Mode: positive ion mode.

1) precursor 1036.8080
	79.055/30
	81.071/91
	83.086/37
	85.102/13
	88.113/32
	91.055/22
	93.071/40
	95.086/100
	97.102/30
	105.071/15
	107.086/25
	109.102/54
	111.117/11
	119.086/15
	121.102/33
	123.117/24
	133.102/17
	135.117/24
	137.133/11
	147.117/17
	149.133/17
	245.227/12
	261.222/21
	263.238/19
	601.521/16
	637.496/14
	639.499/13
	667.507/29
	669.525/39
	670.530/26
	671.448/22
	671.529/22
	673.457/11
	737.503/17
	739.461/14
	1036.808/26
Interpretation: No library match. No confident formula. Small ions: 133.102 C10H13+, 123.117 C9H15+, 121.102 C9H13+, 119.086 C9H11+, 111.117 C8H15+, 109.102 C8H13+, 107.086 C8H11+, 105.071 C8H9+, 97.102 C7H13+, 95.086 C7H11+, 93.071 C7H9+, 91.055 C7H7+, 88.113 C5H14N+, 85.102 C6H13+, 83.086 C6H11+, 81.071 C6H9+, 79.055 C6H7+. Commonly read as 91.055 (benzyl or tropylium), though other structures fit. Eluted at 929 s.

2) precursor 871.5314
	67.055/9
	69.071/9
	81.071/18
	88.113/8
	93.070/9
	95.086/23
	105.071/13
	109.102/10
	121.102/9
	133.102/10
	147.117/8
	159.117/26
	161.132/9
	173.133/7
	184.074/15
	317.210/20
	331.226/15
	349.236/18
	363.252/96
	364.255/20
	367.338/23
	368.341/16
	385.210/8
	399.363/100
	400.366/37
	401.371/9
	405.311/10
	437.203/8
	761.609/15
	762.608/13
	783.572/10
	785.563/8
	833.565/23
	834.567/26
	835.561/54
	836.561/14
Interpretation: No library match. No confident formula. Mass differences fit HCl to 835.561. Small ions: 121.102 C9H13+, 109.102 C8H13+, 105.071 C8H9+, 95.086 C7H11+, 93.070 C7H9+, 88.113 C5H14N+, 81.071 C6H9+, 69.071 C5H9+, 67.055 C5H7+. Eluted at 925 s.

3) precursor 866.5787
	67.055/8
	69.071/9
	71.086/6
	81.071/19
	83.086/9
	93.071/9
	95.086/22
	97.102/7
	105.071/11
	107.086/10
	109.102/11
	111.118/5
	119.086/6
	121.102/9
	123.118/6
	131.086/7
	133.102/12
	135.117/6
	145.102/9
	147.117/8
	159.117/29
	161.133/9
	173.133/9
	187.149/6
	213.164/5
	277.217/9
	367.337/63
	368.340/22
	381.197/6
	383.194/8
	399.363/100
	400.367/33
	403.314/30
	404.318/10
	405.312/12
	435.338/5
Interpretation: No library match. No confident formula. Small ions: 135.117 C10H15+, 131.086 C10H11+, 123.118 C9H15+, 121.102 C9H13+, 119.086 C9H11+, 111.118 C8H15+, 109.102 C8H13+, 107.086 C8H11+, 105.071 C8H9+, 97.102 C7H13+, 95.086 C7H11+, 93.071 C7H9+, 83.086 C6H11+, 81.071 C6H9+, 71.086 C5H11+, 69.071 C5H9+, 67.055 C5H7+. Eluted at 928 s.

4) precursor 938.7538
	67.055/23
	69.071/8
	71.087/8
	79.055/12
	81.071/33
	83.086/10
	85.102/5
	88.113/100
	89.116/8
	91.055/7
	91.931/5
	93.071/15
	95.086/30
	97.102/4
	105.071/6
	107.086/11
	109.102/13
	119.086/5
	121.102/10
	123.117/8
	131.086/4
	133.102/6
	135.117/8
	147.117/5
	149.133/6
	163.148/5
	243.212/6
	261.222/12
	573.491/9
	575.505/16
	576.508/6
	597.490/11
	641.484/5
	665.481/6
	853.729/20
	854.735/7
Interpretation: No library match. No confident formula. Small ions: 123.117 C9H15+, 121.102 C9H13+, 119.086 C9H11+, 109.102 C8H13+, 107.086 C8H11+, 105.071 C8H9+, 95.086 C7H11+, 93.071 C7H9+, 91.055 C7H7+, 88.113 C5H14N+, 83.086 C6H11+, 81.071 C6H9+, 79.055 C6H7+, 71.087 C5H11+, 69.071 C5H9+, 67.055 C5H7+. Eluted at 920 s.

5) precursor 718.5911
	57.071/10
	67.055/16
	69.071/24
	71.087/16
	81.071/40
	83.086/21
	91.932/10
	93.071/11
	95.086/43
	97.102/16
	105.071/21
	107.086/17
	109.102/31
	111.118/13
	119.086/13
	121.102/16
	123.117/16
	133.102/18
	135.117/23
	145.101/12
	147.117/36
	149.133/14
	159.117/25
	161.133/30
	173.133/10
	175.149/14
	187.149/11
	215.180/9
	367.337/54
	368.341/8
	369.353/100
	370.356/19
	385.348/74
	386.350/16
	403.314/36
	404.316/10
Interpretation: Ion formula probably C45H81ClNO3+. Eluted at 924 s.
Peak formulas, by exact mass: 57.071 C4H9+; 67.055 C5H7+; 69.071 C5H9+; 71.087 C5H11+; 81.071 C6H9+; 83.086 C6H11+; 93.071 C7H9+; 95.086 C7H11+; 97.102 C7H13+; 105.071 C8H9+; 107.086 C8H11+; 109.102 C8H13+; 111.118 C8H15+; 119.086 C9H11+; 121.102 C9H13+; 123.117 C9H15+; 133.102 C10H13+; 135.117 C10H15+; 145.101 C11H13+; 147.117 C11H15+; 149.133 C11H17+; 159.117 C12H15+; 161.133 C12H17+; 173.133 C13H17+; 175.149 C13H19+; 187.149 C14H19+; 215.180 C16H23+; 367.337 C27H43+; 369.353 C27H45+; 385.348 C27H45O+; 403.314 C27H44Cl+

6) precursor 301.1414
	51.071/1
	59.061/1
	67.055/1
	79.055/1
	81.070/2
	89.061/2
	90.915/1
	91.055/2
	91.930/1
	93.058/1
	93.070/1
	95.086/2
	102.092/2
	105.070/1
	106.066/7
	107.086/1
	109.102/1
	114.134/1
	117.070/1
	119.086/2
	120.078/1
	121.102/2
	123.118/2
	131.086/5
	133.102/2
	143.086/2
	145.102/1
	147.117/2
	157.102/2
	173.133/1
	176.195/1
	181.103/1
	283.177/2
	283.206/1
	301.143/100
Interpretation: Ion formula probably C16H22NaO4+. A better scan would help confirm this. Eluted at 924 s.
Peak formulas, by exact mass: 67.055 C5H7+; 79.055 C6H7+; 81.070 C6H9+; 91.055 C7H7+; 93.070 C7H9+; 95.086 C7H11+; 105.070 C8H9+ (C8H13NaO4 lost); 107.086 C8H11+ (C8H11NaO4 lost); 109.102 C8H13+ (C8H9NaO4 lost); 117.070 C9H9+ (C7H13NaO4 lost); 119.086 C9H11+ (C7H11NaO4 lost); 121.102 C9H13+ (C7H9NaO4 lost); 123.118 C9H15+ (C7H7NaO4 lost); 131.086 C10H11+ (C6H11NaO4 lost); 133.102 C10H13+ (C6H9NaO4 lost); 143.086 C11H11+ (C5H11NaO4 lost); 145.102 C11H13+ (C5H9NaO4 lost); 147.117 C11H15+ (C5H7NaO4 lost); 157.102 C12H13+ (C4H9NaO4 lost); 173.133 C13H17+ (C3H5NaO4 lost); 181.103 C14H13+ (C2H9NaO4 lost); 301.143 C16H22NaO4+ precursor

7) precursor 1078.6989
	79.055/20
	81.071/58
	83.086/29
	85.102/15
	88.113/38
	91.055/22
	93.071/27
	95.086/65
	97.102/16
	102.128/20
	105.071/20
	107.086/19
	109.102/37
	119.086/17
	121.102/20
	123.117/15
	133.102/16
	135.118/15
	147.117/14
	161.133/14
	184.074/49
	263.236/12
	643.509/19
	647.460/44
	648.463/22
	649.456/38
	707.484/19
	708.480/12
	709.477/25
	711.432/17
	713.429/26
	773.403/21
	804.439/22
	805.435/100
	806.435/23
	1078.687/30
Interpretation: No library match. No confident formula. Small ions: 135.118 C10H15+, 133.102 C10H13+, 123.117 C9H15+, 121.102 C9H13+, 119.086 C9H11+, 109.102 C8H13+, 107.086 C8H11+, 105.071 C8H9+, 102.128 C6H16N+, 97.102 C7H13+, 95.086 C7H11+, 93.071 C7H9+, 91.055 C7H7+, 88.113 C5H14N+, 85.102 C6H13+, 83.086 C6H11+, 81.071 C6H9+, 79.055 C6H7+. Commonly read as 91.055 (benzyl or tropylium), though other structures fit. Eluted at 923 s.

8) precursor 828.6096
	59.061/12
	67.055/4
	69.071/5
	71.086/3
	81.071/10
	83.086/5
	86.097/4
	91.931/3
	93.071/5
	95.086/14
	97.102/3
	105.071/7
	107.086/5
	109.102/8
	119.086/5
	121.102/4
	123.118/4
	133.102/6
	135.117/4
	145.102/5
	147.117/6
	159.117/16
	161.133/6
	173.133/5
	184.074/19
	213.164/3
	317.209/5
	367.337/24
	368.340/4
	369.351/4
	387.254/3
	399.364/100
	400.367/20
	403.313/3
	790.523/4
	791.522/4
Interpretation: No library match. No confident formula. Small ions: 147.117 C11H15+, 133.102 C10H13+, 109.102 C8H13+, 105.071 C8H9+, 95.086 C7H11+, 81.071 C6H9+, 69.071 C5H9+, 59.061 C2H7N2+. Eluted at 927 s.

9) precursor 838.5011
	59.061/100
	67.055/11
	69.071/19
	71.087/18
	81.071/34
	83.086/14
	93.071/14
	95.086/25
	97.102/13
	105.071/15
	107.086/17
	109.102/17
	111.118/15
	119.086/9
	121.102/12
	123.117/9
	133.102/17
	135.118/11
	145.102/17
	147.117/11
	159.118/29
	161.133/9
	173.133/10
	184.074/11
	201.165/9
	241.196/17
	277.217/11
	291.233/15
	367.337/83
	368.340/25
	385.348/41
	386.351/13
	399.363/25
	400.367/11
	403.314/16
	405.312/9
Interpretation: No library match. No confident formula. Small ions: 135.118 C10H15+, 133.102 C10H13+, 123.117 C9H15+, 121.102 C9H13+, 111.118 C8H15+, 109.102 C8H13+, 107.086 C8H11+, 105.071 C8H9+, 97.102 C7H13+, 95.086 C7H11+, 93.071 C7H9+, 83.086 C6H11+, 81.071 C6H9+, 71.087 C5H11+, 69.071 C5H9+, 67.055 C5H7+, 59.061 C2H7N2+. Eluted at 931 s.

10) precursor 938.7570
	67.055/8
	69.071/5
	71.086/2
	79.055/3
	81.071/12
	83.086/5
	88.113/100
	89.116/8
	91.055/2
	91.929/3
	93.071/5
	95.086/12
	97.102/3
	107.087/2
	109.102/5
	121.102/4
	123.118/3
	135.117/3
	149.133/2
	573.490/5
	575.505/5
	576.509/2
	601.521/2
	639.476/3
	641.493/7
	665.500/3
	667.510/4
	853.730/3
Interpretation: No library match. No confident formula. Small ions: 109.102 C8H13+, 95.086 C7H11+, 88.113 C5H14N+, 81.071 C6H9+, 67.055 C5H7+. Eluted at 929 s.

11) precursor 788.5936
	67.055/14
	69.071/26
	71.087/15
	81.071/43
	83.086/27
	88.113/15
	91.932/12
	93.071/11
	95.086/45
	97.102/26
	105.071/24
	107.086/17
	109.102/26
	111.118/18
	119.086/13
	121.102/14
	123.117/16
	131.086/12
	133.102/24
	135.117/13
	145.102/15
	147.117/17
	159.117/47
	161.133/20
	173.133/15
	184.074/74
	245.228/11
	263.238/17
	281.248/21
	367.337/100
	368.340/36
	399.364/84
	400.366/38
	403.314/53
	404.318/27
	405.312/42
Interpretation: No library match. No confident formula. Small ions: 161.133 C12H17+, 145.102 C11H13+, 123.117 C9H15+, 121.102 C9H13+, 111.118 C8H15+, 109.102 C8H13+, 107.086 C8H11+, 105.071 C8H9+, 97.102 C7H13+, 95.086 C7H11+, 93.071 C7H9+, 88.113 C5H14N+, 83.086 C6H11+, 81.071 C6H9+, 71.087 C5H11+, 69.071 C5H9+, 67.055 C5H7+. Eluted at 921 s.

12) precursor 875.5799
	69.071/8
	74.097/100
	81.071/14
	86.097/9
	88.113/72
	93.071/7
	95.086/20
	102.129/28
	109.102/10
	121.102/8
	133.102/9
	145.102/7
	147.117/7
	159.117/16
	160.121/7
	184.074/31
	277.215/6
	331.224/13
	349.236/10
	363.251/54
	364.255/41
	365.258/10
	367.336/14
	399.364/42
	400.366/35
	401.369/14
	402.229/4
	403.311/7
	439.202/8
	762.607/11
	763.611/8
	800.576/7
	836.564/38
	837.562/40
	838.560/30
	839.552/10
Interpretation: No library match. No confident formula. Small ions: 133.102 C10H13+, 121.102 C9H13+, 109.102 C8H13+, 102.129 C6H16N+, 95.086 C7H11+, 93.071 C7H9+, 88.113 C5H14N+, 86.097 C5H12N+, 81.071 C6H9+, 74.097 C4H12N+, 69.071 C5H9+. Eluted at 929 s.

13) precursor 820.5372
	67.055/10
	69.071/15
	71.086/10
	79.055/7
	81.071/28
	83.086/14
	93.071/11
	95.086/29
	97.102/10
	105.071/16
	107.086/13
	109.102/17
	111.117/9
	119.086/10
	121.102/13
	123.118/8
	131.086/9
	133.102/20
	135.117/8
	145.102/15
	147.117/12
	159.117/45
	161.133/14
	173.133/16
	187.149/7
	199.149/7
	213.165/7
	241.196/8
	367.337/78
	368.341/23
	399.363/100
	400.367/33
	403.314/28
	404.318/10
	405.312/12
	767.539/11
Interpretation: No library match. No confident formula. Small ions: 147.117 C11H15+, 133.102 C10H13+, 123.118 C9H15+, 121.102 C9H13+, 119.086 C9H11+, 111.117 C8H15+, 109.102 C8H13+, 107.086 C8H11+, 105.071 C8H9+, 97.102 C7H13+, 95.086 C7H11+, 93.071 C7H9+, 83.086 C6H11+, 81.071 C6H9+, 79.055 C6H7+, 71.086 C5H11+, 69.071 C5H9+, 67.055 C5H7+. Eluted at 926 s.

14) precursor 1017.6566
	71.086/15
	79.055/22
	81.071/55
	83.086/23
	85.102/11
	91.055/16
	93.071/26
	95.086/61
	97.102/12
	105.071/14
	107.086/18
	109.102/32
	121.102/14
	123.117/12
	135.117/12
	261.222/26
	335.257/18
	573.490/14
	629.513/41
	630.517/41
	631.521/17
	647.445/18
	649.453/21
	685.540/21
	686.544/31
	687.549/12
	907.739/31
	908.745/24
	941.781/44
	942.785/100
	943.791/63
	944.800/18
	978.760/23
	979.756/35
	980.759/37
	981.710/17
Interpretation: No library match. No confident formula. Small ions: 123.117 C9H15+, 121.102 C9H13+, 109.102 C8H13+, 107.086 C8H11+, 105.071 C8H9+, 97.102 C7H13+, 95.086 C7H11+, 93.071 C7H9+, 91.055 C7H7+, 85.102 C6H13+, 83.086 C6H11+, 81.071 C6H9+, 79.055 C6H7+, 71.086 C5H11+. Commonly read as 91.055 (benzyl or tropylium), though other structures fit. Eluted at 930 s.

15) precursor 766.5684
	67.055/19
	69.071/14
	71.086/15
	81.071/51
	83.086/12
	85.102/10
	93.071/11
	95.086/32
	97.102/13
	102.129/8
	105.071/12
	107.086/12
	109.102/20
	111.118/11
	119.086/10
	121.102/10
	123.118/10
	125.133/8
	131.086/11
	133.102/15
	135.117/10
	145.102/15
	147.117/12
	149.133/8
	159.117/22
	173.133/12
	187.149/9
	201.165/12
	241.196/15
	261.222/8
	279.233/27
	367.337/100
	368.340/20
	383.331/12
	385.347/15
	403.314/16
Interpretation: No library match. No confident formula. Small ions: 135.117 C10H15+, 133.102 C10H13+, 131.086 C10H11+, 125.133 C9H17+, 123.118 C9H15+, 121.102 C9H13+, 119.086 C9H11+, 111.118 C8H15+, 109.102 C8H13+, 107.086 C8H11+, 105.071 C8H9+, 102.129 C6H16N+, 97.102 C7H13+, 95.086 C7H11+, 93.071 C7H9+, 85.102 C6H13+, 83.086 C6H11+, 81.071 C6H9+, 71.086 C5H11+, 69.071 C5H9+, 67.055 C5H7+. Eluted at 922 s.

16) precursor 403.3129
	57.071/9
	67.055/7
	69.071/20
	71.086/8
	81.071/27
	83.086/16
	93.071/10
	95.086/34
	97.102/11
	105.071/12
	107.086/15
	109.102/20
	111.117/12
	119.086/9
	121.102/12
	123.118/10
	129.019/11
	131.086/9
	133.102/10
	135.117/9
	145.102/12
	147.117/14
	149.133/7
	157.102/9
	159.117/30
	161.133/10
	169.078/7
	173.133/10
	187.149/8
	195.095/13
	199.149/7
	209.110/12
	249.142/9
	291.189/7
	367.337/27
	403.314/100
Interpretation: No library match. No confident formula. Mass differences fit HCl to 367.337. Small ions: 135.117 C10H15+, 133.102 C10H13+, 123.118 C9H15+, 121.102 C9H13+, 119.086 C9H11+, 111.117 C8H15+, 109.102 C8H13+, 107.086 C8H11+, 105.071 C8H9+, 97.102 C7H13+, 95.086 C7H11+, 93.071 C7H9+, 83.086 C6H11+, 81.071 C6H9+, 71.086 C5H11+, 69.071 C5H9+, 67.055 C5H7+, 57.071 C4H9+. Eluted at 926 s.

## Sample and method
Source: Homo sapiens
Instrument: Q-Exactive
Preparation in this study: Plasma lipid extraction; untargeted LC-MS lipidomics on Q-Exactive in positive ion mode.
Method: positive mode LC-MS, Q-Exactive
Clinical group: normal control
Material: plasma
Dataset: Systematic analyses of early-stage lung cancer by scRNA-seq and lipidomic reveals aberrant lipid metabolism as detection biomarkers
